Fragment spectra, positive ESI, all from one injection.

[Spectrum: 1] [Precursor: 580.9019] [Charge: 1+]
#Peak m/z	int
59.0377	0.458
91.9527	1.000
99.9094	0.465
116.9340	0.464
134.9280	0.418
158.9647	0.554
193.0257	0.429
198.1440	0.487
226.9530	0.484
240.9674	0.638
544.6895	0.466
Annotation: Reads as inorganic or metal-containing ion. Retention time: 36.8 min. Energy setting: 27.5.

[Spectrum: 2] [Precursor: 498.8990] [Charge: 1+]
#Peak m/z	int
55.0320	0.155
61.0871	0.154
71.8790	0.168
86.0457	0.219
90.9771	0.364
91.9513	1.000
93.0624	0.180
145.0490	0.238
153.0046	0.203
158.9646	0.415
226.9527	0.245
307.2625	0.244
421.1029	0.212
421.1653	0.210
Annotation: Reads as inorganic or metal-containing ion. A better scan would help confirm this. Retention time: 36.8 min. Energy setting: 27.5.

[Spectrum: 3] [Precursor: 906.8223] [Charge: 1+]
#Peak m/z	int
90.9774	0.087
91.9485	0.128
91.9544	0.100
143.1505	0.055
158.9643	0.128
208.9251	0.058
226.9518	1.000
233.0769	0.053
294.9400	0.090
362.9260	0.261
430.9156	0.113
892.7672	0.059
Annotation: Reads as salt cluster ion (C13H13O26Na14+). Retention time: 36.8 min. Energy setting: 27.5.

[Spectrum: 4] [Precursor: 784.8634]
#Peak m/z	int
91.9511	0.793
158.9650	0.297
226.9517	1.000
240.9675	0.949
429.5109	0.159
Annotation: Reads as salt cluster ion (C12H13O22Na12+). Retention time: 36.8 min. Energy setting: 27.5.

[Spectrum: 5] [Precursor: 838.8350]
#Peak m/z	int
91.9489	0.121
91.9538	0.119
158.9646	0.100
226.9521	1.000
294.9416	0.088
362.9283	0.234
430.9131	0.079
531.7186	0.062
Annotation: Reads as salt cluster ion (C12H8O20F6Na11+). Retention time: 36.8 min. Energy setting: 27.5.

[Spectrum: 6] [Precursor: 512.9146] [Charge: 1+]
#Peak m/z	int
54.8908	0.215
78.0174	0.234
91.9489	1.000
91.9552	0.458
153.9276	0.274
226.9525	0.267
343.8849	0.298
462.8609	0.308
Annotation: Reads as inorganic or metal-containing ion. Retention time: 36.8 min. Energy setting: 27.5.

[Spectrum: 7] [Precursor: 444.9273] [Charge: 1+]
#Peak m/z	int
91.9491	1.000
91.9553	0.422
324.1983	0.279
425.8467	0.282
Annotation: Reads as inorganic or metal-containing ion. Retention time: 36.8 min. Energy setting: 27.5.

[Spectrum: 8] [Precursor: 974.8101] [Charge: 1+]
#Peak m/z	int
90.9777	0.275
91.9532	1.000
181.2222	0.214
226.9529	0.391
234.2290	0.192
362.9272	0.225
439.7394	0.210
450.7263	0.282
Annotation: Reads as salt cluster ion (C14H10O24F6Na13+). A better scan would help confirm this. Retention time: 36.8 min. Energy setting: 27.5.

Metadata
Species: Mus musculus
Mass spectrometer: Thermo Q Exactive Orbitrap
Study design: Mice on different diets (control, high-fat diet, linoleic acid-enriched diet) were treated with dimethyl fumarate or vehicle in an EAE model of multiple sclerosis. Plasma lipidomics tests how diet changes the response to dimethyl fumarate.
Sample: material: blood plasma; medium: control diet; treatment: vehicle; chromatography: Reversed phase; Thermo Acclaim C30 (150 x 2.1mm,3um); diet: ctrl
Study: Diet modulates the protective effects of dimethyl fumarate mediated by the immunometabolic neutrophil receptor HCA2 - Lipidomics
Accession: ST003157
